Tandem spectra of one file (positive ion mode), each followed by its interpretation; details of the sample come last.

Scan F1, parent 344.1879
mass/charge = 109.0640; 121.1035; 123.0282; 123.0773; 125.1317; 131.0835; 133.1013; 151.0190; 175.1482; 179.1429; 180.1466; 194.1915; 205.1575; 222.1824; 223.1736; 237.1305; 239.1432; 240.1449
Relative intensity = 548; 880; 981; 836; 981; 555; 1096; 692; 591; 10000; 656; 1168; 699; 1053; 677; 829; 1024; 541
Likely formula C17H29NO4S ([M+H]+, ion C17H30NO4S+). Retention 2.4 min.
Possible structures for C17H29NO4S [M+H]+ (probability): CCC12CC3CC(O)(C1)CC(C(=O)NCCS(=O)(=O)CC)(C3)C2, p=15% | not listed, p=85%
Peak assignments: 109.0640: C7H9O+ | 125.1317: C9H17+ | 133.1013: C10H13+ | 175.1482: C13H19+ loss of C4H11NO4S | 179.1429: C12H19O+ loss of C5H11NO3S | 194.1915: C13H24N+ loss of C4H6O4S | 205.1575: C14H21O+ loss of C3H9NO3S | 237.1305: C14H21OS+ loss of C3H9NO3 | 239.1432: C17H19O+ loss of H11NO3S

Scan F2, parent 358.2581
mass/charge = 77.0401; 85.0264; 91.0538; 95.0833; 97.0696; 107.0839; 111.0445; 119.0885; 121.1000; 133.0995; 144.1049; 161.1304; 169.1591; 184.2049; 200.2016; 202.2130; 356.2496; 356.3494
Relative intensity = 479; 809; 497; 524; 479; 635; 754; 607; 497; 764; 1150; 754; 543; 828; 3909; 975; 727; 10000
Tentative composition C19H36NO5+. This spectrum alone may not be enough to confirm it. Much of the strong signal is not assigned to this ion. Retention 2.4 min.

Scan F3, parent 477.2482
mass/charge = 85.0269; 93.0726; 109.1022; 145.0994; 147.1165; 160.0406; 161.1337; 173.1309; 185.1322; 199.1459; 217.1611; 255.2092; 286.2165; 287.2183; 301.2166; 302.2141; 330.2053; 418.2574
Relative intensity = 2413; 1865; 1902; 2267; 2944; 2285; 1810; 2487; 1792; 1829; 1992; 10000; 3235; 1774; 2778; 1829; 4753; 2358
Likely formula C26H36O8 ([M+H]+, ion C26H37O8+). Retention 2.5 min.
Peak assignments: 85.0269: C4H5O2+ | 109.1022: C8H13+ | 147.1165: C11H15+ | 173.1309: C13H17+ | 185.1322: C14H17+ | 255.2092: C19H27+ | 301.2166: C20H29O2+ loss of C6H8O6

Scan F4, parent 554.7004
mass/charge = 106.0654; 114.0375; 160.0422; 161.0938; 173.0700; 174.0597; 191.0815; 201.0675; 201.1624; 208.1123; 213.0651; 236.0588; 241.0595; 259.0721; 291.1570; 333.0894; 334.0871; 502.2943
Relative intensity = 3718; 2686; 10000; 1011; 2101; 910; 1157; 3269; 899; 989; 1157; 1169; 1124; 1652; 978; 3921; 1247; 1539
Fragments with one fitting formula: 106.0654 C7H8N+. Retention 2.5 min.

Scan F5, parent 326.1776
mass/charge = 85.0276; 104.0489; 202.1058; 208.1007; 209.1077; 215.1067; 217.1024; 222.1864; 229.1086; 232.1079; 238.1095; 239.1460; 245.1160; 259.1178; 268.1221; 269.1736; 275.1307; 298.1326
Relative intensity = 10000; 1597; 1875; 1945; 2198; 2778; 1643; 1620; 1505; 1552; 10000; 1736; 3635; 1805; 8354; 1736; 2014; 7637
Tentative composition C17H28NO3S+. This ion alone may not settle the call. Much of the strong signal is not assigned to this ion. Retention 2.5 min.

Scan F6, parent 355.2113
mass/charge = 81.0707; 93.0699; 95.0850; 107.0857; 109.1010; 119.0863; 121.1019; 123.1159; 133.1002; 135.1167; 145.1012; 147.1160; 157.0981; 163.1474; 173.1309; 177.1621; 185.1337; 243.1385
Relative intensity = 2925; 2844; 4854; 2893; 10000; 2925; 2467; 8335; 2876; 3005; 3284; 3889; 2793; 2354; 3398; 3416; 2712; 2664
Tentative composition C19H31O6+. Retention 2.6 min.
Peak assignments: 81.0707: C6H9+ | 93.0699: C7H9+ | 95.0850: C7H11+ | 107.0857: C8H11+ | 109.1010: C8H13+ | 119.0863: C9H11+ | 121.1019: C9H13+ | 123.1159: C9H15+ | 133.1002: C10H13+ | 135.1167: C10H15+ | 145.1012: C11H13+ | 147.1160: C11H15+ | 163.1474: C12H19+ loss of C7H12O6 | 173.1309: C13H17+ loss of C6H14O6 | 177.1621: C13H21+ loss of C6H10O6 | 243.1385: C16H19O2+ loss of C3H12O4

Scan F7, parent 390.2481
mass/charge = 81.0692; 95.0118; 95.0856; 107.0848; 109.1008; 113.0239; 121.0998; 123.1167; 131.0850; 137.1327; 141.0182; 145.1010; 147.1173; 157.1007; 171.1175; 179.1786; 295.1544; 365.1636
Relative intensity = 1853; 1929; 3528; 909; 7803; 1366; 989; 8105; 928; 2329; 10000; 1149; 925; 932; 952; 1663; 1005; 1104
Likely formula C19H32O7 ([M+NH4]+, ion C19H36NO7+). Retention 2.6 min.
Peak assignments: 81.0692: C6H9+ | 95.0118: C5H3O2+ | 95.0856: C7H11+ | 107.0848: C8H11+ | 109.1008: C8H13+ | 113.0239: C5H5O3+ | 121.0998: C9H13+ | 123.1167: C9H15+ | 131.0850: C10H11+ | 137.1327: C10H17+ | 141.0182: C6H5O4+ | 145.1010: C11H13+ | 147.1173: C11H15+ | 157.1007: C12H13+ | 171.1175: C13H15+ | 179.1786: C13H23+ | 295.1544: C16H23O5+ loss of C3H13NO2

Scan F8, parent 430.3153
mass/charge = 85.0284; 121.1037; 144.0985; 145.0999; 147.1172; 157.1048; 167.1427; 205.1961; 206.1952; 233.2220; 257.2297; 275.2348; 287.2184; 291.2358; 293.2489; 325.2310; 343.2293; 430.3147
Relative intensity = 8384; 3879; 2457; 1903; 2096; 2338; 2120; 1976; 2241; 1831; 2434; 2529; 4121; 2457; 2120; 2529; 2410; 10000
Composition C23H44NO6+; not identified further. A better scan would help confirm this. Retention 2.7 min.

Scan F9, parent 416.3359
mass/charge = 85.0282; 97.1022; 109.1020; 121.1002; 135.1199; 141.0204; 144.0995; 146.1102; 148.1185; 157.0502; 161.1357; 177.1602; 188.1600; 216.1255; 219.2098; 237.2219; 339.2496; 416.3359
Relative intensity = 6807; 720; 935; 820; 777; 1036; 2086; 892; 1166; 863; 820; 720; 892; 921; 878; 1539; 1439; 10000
Tentative composition C23H46NO5+. Retention 2.7 min.
Peak assignments: 85.0282: C4H5O2+ | 97.1022: C7H13+ | 109.1020: C8H13+ | 121.1002: C9H13+ | 157.0502: C7H9O4+ | 219.2098: C16H27+ loss of C7H19NO5 | 237.2219: C16H29O+ loss of C7H17NO4 | 339.2496: C20H35O4+ loss of C3H11NO | 416.3359: C23H46NO5+ precursor

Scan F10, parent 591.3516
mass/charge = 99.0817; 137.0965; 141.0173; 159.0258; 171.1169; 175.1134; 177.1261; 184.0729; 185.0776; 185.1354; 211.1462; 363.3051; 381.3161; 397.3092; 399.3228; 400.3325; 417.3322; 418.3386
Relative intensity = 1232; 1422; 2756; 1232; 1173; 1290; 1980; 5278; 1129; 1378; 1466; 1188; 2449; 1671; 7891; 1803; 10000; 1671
Fragments with one fitting formula: 171.1169 C13H15+, 137.0965 C9H13O+. Retention 2.8 min.

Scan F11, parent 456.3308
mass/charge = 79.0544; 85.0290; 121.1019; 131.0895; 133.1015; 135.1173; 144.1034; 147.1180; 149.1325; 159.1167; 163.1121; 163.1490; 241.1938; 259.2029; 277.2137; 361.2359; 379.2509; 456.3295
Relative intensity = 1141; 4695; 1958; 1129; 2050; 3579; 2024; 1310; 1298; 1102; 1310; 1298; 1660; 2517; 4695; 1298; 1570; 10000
Tentative composition C25H46NO6+. Retention 2.8 min.
Peak assignments: 79.0544: C6H7+ | 85.0290: C4H5O2+ | 121.1019: C9H13+ | 133.1015: C10H13+ | 135.1173: C10H15+ | 149.1325: C11H17+ | 159.1167: C12H15+ | 163.1121: C11H15O+ | 163.1490: C12H19+ | 241.1938: C18H25+ | 277.2137: C18H29O2+ loss of C7H17NO4 | 361.2359: C22H33O4+ loss of C3H13NO2 | 456.3295: C25H46NO6+ precursor

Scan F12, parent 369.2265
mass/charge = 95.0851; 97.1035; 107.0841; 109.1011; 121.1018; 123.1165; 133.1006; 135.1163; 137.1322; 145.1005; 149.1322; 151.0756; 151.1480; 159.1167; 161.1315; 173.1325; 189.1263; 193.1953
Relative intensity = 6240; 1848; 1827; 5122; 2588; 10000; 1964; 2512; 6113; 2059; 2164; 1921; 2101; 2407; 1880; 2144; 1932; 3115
Likely formula C20H32O6 ([M+H]+, ion C20H33O6+). A better scan would help confirm this. Retention 2.9 min.
Peak assignments: 95.0851: C7H11+ | 107.0841: C8H11+ | 109.1011: C8H13+ | 121.1018: C9H13+ | 123.1165: C9H15+ | 133.1006: C10H13+ | 135.1163: C10H15+ | 137.1322: C10H17+ | 145.1005: C11H13+ | 149.1322: C11H17+ | 151.0756: C9H11O2+ | 151.1480: C11H19+ | 159.1167: C12H15+ | 161.1315: C12H17+ | 173.1325: C13H17+ loss of C7H16O6 | 189.1263: C13H17O+ loss of C7H16O5 | 193.1953: C14H25+ loss of C6H8O6

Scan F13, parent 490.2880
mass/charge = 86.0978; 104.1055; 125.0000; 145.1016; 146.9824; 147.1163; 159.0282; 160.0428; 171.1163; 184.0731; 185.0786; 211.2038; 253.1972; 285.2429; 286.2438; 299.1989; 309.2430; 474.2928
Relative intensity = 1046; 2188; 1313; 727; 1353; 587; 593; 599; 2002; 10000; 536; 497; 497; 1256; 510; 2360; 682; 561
Composition C22H46NNaO7P+; not identified further. Class: Glycerophospholipids. A better scan would help confirm this. Retention 3.0 min.
Peak assignments: 104.1055: C5H14NO+ | 145.1016: C11H13+ | 146.9824: C2H5NaO4P+ | 147.1163: C11H15+ | 171.1163: C13H15+ | 211.2038: C14H27O+ | 285.2429: C17H33O3+ | 309.2430: C19H33O3+ loss of C3H13NNaO4P

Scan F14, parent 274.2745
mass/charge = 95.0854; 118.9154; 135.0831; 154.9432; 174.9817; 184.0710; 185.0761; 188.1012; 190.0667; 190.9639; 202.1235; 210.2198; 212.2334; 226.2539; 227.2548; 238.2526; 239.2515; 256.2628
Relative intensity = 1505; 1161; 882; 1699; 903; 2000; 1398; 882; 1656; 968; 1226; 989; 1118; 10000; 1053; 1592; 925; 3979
Tentative composition C16H36NO2+. Retention 3.0 min.
Peak assignments: 95.0854: C7H11+ loss of C9H25NO2 | 210.2198: C14H28N+ loss of C2H8O2 | 226.2539: C15H32N+ loss of CH4O2 | 238.2526: C16H32N+ loss of 2 H2O | 256.2628: C16H34NO+ loss of H2O

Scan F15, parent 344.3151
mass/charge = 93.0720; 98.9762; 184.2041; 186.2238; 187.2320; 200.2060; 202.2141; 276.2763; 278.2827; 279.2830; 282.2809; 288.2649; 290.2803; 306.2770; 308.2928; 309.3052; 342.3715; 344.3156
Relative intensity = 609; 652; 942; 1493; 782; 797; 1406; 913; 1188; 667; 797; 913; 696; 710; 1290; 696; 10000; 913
Tentative composition C20H42NO3+. Much of the strong signal is not assigned to this ion. Retention 3.4 min.

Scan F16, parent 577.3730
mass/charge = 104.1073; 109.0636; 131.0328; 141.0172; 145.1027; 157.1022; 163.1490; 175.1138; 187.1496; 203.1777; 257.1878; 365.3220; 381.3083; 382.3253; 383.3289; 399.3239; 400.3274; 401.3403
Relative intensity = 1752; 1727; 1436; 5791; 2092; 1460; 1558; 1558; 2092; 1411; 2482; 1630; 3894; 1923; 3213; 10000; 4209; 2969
Mass differences fit C6H8O6 to 401.3403. Fragments with one fitting formula: 163.1490 C12H19+, 104.1073 C5H14NO+. Often a marker: 104.1073 (choline); isomers are possible. Retention 3.5 min.

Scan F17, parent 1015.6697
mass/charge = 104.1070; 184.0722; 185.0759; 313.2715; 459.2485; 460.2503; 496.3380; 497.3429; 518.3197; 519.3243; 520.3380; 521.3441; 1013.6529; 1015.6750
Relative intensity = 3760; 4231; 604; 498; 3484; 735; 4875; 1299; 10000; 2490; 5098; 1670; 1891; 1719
A weak lead: LPC 17:1, C25H50NO7P, [2M+H]+. This ion alone may not settle the call. Retention 3.5 min.
Peak assignments: 104.1070: C5H14NO+ | 184.0722: C5H15NO4P+ | 313.2715: C19H37O3+ | 1015.6750: C50H101N2O14P2+ precursor

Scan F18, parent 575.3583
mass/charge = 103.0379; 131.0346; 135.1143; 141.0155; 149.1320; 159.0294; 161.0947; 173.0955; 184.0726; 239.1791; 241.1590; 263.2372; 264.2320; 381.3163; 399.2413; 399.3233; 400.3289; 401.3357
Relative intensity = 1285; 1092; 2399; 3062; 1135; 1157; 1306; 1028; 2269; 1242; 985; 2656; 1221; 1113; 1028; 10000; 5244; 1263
Tentative composition C33H51O8+. A better scan would help confirm this. Retention 3.5 min.
Peak assignments: 103.0379: C4H7O3+ | 131.0346: C5H7O4+ | 149.1320: C11H17+ | 159.0294: C6H7O5+ | 161.0947: C11H13O+ | 173.0955: C12H13O+ | 239.1791: C18H23+ | 241.1590: C17H21O+ | 263.2372: C18H31O+ | 381.3163: C27H41O+ loss of C6H10O7 | 399.3233: C27H43O2+ loss of C6H8O6

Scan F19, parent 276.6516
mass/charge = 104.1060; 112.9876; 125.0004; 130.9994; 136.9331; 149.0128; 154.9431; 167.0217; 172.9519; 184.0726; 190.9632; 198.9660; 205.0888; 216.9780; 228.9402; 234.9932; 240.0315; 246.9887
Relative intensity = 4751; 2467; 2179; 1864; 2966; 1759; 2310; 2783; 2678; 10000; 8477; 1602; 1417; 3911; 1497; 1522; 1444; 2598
No annotation. Retention 3.5 min.

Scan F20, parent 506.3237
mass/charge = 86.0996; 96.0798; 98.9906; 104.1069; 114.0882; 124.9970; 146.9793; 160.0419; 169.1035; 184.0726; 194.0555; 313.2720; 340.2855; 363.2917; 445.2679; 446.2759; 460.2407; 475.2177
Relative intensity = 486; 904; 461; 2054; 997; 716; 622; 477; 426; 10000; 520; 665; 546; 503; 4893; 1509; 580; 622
Tentative composition C25H49NO7P+. Class: Glycerophospholipids. Retention 3.7 min.
Peak assignments: 96.0798: C6H10N+ | 104.1069: C5H14NO+ | 184.0726: C5H15NO4P+ | 313.2720: C19H37O3+ loss of C6H12NO4P | 340.2855: C20H38NO3+ loss of C5H11O4P | 445.2679: C23H42O6P+ loss of C2H7NO

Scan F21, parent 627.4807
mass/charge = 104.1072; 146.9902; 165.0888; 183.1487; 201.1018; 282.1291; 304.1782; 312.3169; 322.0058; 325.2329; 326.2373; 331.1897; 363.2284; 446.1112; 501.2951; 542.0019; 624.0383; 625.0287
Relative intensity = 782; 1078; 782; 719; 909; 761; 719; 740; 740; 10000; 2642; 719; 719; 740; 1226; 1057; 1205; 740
Tentative composition C34H68NaO8+. A better scan would help confirm this. Retention 4.5 min.
Peak assignments: 146.9902: C2H4NaO6+ | 165.0888: C8H14NaO2+ | 325.2329: C17H34NaO4+

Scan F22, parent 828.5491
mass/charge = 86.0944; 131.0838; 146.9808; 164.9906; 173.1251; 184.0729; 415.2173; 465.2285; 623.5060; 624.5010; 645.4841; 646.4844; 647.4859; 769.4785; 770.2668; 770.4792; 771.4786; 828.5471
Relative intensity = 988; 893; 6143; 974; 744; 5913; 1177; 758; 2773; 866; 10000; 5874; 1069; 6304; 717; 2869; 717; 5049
A weak lead: PC 38:6, C46H80NO8P, [M+Na]+. Retention 5.2 min.
Peak assignments: 146.9808: C2H5NaO4P+ | 623.5060: C41H67O4+ | 769.4785: C43H71NaO8P+ loss of C3H9N | 828.5471: C46H80NNaO8P+ precursor

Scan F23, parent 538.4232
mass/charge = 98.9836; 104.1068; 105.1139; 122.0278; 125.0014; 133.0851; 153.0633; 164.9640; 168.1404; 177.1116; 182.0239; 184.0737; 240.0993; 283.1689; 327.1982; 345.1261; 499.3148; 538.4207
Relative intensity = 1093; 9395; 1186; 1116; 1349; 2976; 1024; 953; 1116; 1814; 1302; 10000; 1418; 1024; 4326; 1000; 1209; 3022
A weak lead: LPC O-20:0, C28H60NO6P, [M+H]+. Retention 5.4 min.
Peak assignments: 98.9836: H4O4P+ | 104.1068: C5H14NO+ | 184.0737: C5H15NO4P+ | 240.0993: C8H19NO5P+ | 538.4207: C28H61NO6P+ precursor

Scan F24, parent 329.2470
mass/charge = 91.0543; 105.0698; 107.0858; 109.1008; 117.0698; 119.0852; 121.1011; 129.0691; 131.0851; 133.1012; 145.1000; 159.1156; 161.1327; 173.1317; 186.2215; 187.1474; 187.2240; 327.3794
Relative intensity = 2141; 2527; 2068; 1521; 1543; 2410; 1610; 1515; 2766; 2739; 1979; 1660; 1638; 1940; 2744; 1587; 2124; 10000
A weak lead: FA 22:6, C22H32O2, [M+H]+. Retention 5.5 min.
Peak assignments: 91.0543: C7H7+ | 105.0698: C8H9+ | 107.0858: C8H11+ | 109.1008: C8H13+ | 117.0698: C9H9+ | 119.0852: C9H11+ | 121.1011: C9H13+ | 129.0691: C10H9+ | 131.0851: C10H11+ loss of C12H22O2 | 133.1012: C10H13+ loss of C12H20O2 | 145.1000: C11H13+ loss of C11H20O2 | 159.1156: C12H15+ loss of C10H18O2 | 161.1327: C12H17+ loss of C10H16O2 | 173.1317: C13H17+ loss of C9H16O2 | 187.1474: C14H19+ loss of C8H14O2

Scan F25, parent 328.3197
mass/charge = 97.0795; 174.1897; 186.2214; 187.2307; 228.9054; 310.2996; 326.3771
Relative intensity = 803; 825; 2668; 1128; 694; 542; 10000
Tentative composition C20H42NO2+. A better scan would help confirm this. Much of the strong signal is not assigned to this ion. Retention 5.8 min.

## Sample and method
Sample origin: Mus musculus
Mass spectrometer: impact
Sample: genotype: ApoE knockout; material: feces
Project: ApoE-Knockout Mice Hypoxia Antibiotics
Keywords: Fecal, Mouse, Hypoxia
